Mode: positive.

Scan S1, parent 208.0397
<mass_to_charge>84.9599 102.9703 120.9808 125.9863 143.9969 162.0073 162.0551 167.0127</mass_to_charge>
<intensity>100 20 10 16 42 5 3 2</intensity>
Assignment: Likely calcium adduct ion: CaC7H10N3O2+. It comes off at 295 s.

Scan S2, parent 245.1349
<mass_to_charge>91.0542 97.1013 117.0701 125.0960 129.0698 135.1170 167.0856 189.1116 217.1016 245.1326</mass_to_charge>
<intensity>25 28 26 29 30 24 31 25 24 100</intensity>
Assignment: Small ions: 135.1170 C10H15+, 129.0698 C10H9+, 117.0701 C9H9+, 91.0542 C7H7+. Commonly read as 91.0542 (benzyl or tropylium), though other structures fit. It comes off at 299 s.

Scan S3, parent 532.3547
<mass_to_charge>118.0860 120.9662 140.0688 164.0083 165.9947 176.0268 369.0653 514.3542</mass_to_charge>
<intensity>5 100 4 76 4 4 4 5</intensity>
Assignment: Ion formula probably C29H52NNaO4P+. Another ion of the same compound would help confirm this. Some main peaks are unassigned, so the spectrum may be mixed. It comes off at 301 s.

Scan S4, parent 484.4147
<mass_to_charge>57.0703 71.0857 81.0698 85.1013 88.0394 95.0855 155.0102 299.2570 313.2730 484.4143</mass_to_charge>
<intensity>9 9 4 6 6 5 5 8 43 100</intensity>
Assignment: Small ions: 95.0855 C7H11+, 88.0394 C3H6NO2+, 85.1013 C6H13+, 81.0698 C6H9+, 71.0857 C5H11+, 57.0703 C4H9+. It comes off at 302 s.

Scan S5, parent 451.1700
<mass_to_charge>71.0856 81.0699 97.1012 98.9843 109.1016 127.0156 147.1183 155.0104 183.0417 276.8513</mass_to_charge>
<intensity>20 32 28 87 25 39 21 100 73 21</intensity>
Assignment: Small ions: 109.1016 C8H13+, 97.1012 C7H13+, 81.0699 C6H9+, 71.0856 C5H11+. It comes off at 303 s.

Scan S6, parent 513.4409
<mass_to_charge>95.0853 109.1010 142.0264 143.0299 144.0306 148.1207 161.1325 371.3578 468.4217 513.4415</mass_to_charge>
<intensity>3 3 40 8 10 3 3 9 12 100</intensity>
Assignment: Precursor loses CH3NO to 468.4217. Small ions: 161.1325 C12H17+, 109.1010 C8H13+, 95.0853 C7H11+. It comes off at 304 s.

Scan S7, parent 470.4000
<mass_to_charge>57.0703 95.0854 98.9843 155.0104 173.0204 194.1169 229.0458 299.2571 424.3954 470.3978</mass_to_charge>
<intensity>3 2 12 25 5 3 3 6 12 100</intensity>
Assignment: Precursor loses CH2O2 to 424.3954. Small ions: 95.0854 C7H11+, 57.0703 C4H9+. It comes off at 306 s.

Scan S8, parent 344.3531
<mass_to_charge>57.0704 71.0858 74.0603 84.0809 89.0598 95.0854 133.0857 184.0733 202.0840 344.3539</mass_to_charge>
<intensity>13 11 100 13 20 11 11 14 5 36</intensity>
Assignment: Likely formula C21H45NO2 ([M+H]+, ion C21H46NO2+). This scan alone may not settle the call. It comes off at 313 s.
Peak formulas, by exact mass: 57.0704 C4H9+ | 71.0858 C5H11+ | 74.0603 C3H8NO+ | 84.0809 C5H10N+ | 95.0854 C7H11+ | 344.3539 C21H46NO2+ precursor
Ranked candidates for C21H45NO2 [M+H]+: 0.08 1-amino-3-octadecoxypropan-2-ol, CCCCCCCCCCCCCCCCCCOCC(O)CN | 0.03 2-amino-3-octadecoxypropan-1-ol, CCCCCCCCCCCCCCCCCCOCC(N)CO | 0.89 something else

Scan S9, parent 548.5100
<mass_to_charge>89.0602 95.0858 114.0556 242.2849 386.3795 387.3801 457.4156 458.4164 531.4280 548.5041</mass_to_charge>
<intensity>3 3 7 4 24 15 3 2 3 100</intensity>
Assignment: Small ions: 114.0556 C5H8NO2+, 95.0858 C7H11+, 89.0602 C4H9O2+. It comes off at 314 s.

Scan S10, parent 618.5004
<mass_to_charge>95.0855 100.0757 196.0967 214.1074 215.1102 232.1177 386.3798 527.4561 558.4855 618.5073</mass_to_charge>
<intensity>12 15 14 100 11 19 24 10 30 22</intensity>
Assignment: Small ions: 95.0855 C7H11+. It comes off at 315 s.

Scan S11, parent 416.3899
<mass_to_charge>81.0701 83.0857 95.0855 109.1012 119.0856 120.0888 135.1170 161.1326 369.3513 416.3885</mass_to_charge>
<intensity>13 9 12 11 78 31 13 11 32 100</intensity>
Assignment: Small ions: 161.1326 C12H17+, 135.1170 C10H15+, 119.0856 C9H11+, 109.1012 C8H13+, 95.0855 C7H11+, 83.0857 C6H11+, 81.0701 C6H9+. It comes off at 315 s.

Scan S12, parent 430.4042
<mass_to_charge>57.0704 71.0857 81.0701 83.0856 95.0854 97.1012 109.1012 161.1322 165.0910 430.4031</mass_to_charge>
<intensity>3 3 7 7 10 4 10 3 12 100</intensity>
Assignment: Small ions: 161.1322 C12H17+, 109.1012 C8H13+, 97.1012 C7H13+, 95.0854 C7H11+, 83.0856 C6H11+, 81.0701 C6H9+, 71.0857 C5H11+, 57.0704 C4H9+. It comes off at 321 s.

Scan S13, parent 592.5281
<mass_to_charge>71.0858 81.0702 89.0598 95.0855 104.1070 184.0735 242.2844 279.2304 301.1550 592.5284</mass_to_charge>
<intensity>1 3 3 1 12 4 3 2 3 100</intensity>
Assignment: Small ions: 104.1070 C5H14NO+, 95.0855 C7H11+, 89.0598 C4H9O2+, 81.0702 C6H9+, 71.0858 C5H11+. Commonly read as 104.1070 (choline), 89.0598 (polyethylene glycol unit), though other structures fit. It comes off at 322 s.

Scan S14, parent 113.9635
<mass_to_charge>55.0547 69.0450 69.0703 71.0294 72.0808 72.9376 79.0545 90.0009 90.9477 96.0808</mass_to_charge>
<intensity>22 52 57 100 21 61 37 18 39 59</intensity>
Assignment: No annotation. It comes off at 324 s.

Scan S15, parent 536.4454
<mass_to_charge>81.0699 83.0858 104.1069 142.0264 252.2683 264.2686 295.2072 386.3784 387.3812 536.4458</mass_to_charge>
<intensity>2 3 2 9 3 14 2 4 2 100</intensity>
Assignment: Small ions: 104.1069 C5H14NO+, 83.0858 C6H11+, 81.0699 C6H9+. Commonly read as 104.1069 (choline), though other structures fit. It comes off at 325 s.

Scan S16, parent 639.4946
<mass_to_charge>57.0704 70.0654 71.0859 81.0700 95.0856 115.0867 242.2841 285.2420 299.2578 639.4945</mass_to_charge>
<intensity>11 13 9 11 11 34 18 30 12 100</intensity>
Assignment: Small ions: 115.0867 C5H11N2O+, 95.0856 C7H11+, 81.0700 C6H9+, 71.0859 C5H11+, 70.0654 C4H8N+, 57.0704 C4H9+. Commonly read as 70.0654 (proline immonium), though other structures fit. Tentative formulas, best first: C36H67N2O7+ (score 0.27, explains 97%). It comes off at 326 s.

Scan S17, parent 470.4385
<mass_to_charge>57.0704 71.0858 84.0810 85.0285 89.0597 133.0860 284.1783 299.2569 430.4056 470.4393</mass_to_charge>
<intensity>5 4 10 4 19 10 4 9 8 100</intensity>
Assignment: Small ions: 89.0597 C4H9O2+, 85.0285 C4H5O2+, 84.0810 C5H10N+, 71.0858 C5H11+, 57.0704 C4H9+. Commonly read as 89.0597 (polyethylene glycol unit), 84.0810 (lysine or pipecolate immonium), though other structures fit. It comes off at 327 s.

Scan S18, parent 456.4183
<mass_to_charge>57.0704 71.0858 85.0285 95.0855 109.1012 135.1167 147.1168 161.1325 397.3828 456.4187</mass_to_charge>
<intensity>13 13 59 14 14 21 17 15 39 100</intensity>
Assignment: Small ions: 161.1325 C12H17+, 147.1168 C11H15+, 135.1167 C10H15+, 109.1012 C8H13+, 95.0855 C7H11+, 85.0285 C4H5O2+, 71.0858 C5H11+, 57.0704 C4H9+. It comes off at 328 s.

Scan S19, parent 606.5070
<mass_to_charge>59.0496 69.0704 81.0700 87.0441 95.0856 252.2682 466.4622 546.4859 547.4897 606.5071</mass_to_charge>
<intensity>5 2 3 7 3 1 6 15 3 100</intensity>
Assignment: Ion formula probably C35H69NNaO5+. It comes off at 331 s.
Peak formulas, by exact mass: 59.0496 C3H7O+ | 69.0704 C5H9+ | 81.0700 C6H9+ | 87.0441 C4H7O2+ | 95.0856 C7H11+ | 252.2682 C17H34N+ | 466.4622 C30H60NO2+ | 546.4859 C33H65NNaO3+ | 606.5071 C35H69NNaO5+ precursor

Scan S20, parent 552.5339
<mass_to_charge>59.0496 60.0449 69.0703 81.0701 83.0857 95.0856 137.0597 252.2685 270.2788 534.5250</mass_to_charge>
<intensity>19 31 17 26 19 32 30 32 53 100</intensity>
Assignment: Ion formula probably C35H70NO3+. It comes off at 333 s.
Peak formulas, by exact mass: 59.0496 C3H7O+ | 60.0449 C2H6NO+ | 69.0703 C5H9+ | 81.0701 C6H9+ | 83.0857 C6H11+ | 95.0856 C7H11+ | 137.0597 C8H9O2+ | 252.2685 C17H34N+ | 270.2788 C17H36NO+ | 534.5250 C35H68NO2+

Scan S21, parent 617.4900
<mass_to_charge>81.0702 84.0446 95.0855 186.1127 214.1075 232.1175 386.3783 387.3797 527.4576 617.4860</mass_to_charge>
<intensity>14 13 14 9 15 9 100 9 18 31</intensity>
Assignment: Small ions: 95.0855 C7H11+, 84.0446 C4H6NO+, 81.0702 C6H9+. Tentative formulas, best first: C37H65N2O5+ (score 0.16, explains 92%). It comes off at 333 s.

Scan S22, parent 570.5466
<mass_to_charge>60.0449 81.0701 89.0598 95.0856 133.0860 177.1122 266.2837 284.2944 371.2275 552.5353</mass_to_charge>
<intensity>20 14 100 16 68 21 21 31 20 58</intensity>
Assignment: A weak lead: Cer 35:0;O3, C35H71NO4, [M+H]+. It comes off at 333 s.
Peak formulas, by exact mass: 60.0449 C2H6NO+ | 81.0701 C6H9+ | 95.0856 C7H11+ | 266.2837 C18H36N+ | 284.2944 C18H38NO+ | 552.5353 C35H70NO3+

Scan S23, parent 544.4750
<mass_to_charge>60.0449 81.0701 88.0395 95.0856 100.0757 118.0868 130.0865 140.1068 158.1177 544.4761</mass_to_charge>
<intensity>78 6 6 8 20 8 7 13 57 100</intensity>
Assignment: Small ions: 118.0868 C5H12NO2+, 95.0856 C7H11+, 88.0395 C3H6NO2+, 81.0701 C6H9+, 60.0449 C2H6NO+. Tentative formulas, best first: C35H62NO3+ (score 0.38, explains 91%). It comes off at 334 s.

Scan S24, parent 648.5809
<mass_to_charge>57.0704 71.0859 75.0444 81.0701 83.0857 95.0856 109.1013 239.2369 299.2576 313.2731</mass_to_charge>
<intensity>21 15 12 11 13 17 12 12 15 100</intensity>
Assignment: Small ions: 109.1013 C8H13+, 95.0856 C7H11+, 83.0857 C6H11+, 81.0701 C6H9+, 75.0444 C3H7O2+, 71.0859 C5H11+, 57.0704 C4H9+. It comes off at 336 s.

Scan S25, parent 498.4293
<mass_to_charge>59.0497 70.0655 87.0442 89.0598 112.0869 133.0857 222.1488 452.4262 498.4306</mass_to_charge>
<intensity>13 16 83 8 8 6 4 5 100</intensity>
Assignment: Tentative formulas, best first: C33H56NO2+ (score 0.87, explains 74%). The first would be C33H55NO2 as [M+H]+. If C33H56NO2+: fragments: 452.4262 C32H54N+, 222.1488 C13H20NO2+, 87.0442 C4H7O2+, 70.0655 C4H8N+, 59.0497 C3H7O+. It comes off at 340 s.

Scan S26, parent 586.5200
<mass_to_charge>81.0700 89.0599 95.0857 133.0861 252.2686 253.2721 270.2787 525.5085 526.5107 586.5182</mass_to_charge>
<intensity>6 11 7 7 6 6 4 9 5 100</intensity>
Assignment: Small ions: 95.0857 C7H11+, 89.0599 C4H9O2+, 81.0700 C6H9+. Commonly read as 89.0599 (polyethylene glycol unit), though other structures fit. It comes off at 340 s.

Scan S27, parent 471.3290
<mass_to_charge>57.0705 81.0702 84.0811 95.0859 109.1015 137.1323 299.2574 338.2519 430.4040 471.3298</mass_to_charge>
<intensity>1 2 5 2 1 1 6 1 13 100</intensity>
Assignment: Small ions: 137.1323 C10H17+, 109.1015 C8H13+, 95.0859 C7H11+, 84.0811 C5H10N+, 81.0702 C6H9+, 57.0705 C4H9+. Commonly read as 84.0811 (lysine or pipecolate immonium), though other structures fit. It comes off at 342 s.

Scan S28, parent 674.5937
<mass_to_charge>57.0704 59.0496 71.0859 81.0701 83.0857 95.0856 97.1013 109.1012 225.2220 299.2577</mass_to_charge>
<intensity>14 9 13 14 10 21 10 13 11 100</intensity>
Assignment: Ion formula probably C39H80NO7+. It comes off at 344 s.
Peak formulas, by exact mass: 57.0704 C4H9+ | 59.0496 C3H7O+ | 71.0859 C5H11+ | 81.0701 C6H9+ | 83.0857 C6H11+ | 95.0856 C7H11+ | 97.1013 C7H13+ | 109.1012 C8H13+ | 225.2220 C15H29O+ | 299.2577 C18H35O3+

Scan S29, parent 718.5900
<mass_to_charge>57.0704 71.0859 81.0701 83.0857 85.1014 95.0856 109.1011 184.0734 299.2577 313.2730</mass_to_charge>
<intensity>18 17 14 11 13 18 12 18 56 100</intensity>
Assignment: Small ions: 109.1011 C8H13+, 95.0856 C7H11+, 85.1014 C6H13+, 83.0857 C6H11+, 81.0701 C6H9+, 71.0859 C5H11+, 57.0704 C4H9+. It comes off at 348 s.

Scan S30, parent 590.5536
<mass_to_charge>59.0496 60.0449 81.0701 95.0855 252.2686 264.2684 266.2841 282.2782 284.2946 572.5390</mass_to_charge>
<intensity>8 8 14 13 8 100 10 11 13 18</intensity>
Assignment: A weak lead: Cer 38:3;O2, C38H71NO3, [M+H]+. It comes off at 348 s.
Peak formulas, by exact mass: 59.0496 C3H7O+ | 60.0449 C2H6NO+ | 81.0701 C6H9+ | 95.0855 C7H11+ | 252.2686 C17H34N+ | 264.2684 C18H34N+ | 266.2841 C18H36N+ | 282.2782 C18H36NO+ | 284.2946 C18H38NO+ | 572.5390 C38H70NO2+

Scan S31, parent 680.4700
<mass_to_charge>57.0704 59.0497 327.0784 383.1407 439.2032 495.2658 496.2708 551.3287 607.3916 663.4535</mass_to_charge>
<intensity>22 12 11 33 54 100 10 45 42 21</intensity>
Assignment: Ion formula probably C38H66NO9+. This scan alone may not settle the call. Some main peaks are unassigned, so the spectrum may be mixed. It comes off at 351 s.

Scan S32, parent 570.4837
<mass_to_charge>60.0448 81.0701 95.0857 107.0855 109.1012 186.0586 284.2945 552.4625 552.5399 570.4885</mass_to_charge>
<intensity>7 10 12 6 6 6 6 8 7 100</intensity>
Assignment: Small ions: 109.1012 C8H13+, 107.0855 C8H11+, 95.0857 C7H11+, 81.0701 C6H9+, 60.0448 C2H6NO+. It comes off at 351 s.

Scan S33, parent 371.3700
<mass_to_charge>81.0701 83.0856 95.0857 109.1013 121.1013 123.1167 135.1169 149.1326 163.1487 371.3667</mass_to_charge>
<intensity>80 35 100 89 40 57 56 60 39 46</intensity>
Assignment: Small ions: 163.1487 C12H19+, 149.1326 C11H17+, 135.1169 C10H15+, 123.1167 C9H15+, 121.1013 C9H13+, 109.1013 C8H13+, 95.0857 C7H11+, 83.0856 C6H11+, 81.0701 C6H9+. Tentative formulas, best first: C24H51S+ (score 0.29, explains 100%). It comes off at 358 s.

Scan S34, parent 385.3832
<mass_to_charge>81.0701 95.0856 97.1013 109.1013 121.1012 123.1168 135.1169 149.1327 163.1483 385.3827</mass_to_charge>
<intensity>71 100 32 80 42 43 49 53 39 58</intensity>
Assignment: Ion formula probably C28H49+. It comes off at 360 s.
Peak formulas, by exact mass: 81.0701 C6H9+ | 95.0856 C7H11+ | 97.1013 C7H13+ | 109.1013 C8H13+ | 121.1012 C9H13+ | 123.1168 C9H15+ | 135.1169 C10H15+ | 149.1327 C11H17+ | 163.1483 C12H19+ | 385.3827 C28H49+ precursor
Ranked candidates: 0.20 Campestanol, CC(C)C(C)CCC(C)C1CCC2C3CCC4CC(O)CCC4(C)C3CCC12C as [M+H-H2O]+ | 0.07 CC(CCCC(C)(C)C)C1CCC2C3CCC4CC(O)CCC4(C)C3CCC12C as [M+H-H2O]+ | 0.03 CC(C)CCCC(C)C1CCC2C3CCC4(C)C=CCCC4(C)C3CCC12C as [M+H]+ | 0.70 something else

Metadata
Mass spectrometer: Q Exactive
Study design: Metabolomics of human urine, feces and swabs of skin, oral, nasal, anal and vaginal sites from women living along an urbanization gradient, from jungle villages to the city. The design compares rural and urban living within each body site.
Method: C18 positive ESI, Q Exactive
Run type: blank
Title: Amerindians UrbanizationGradient
MassIVE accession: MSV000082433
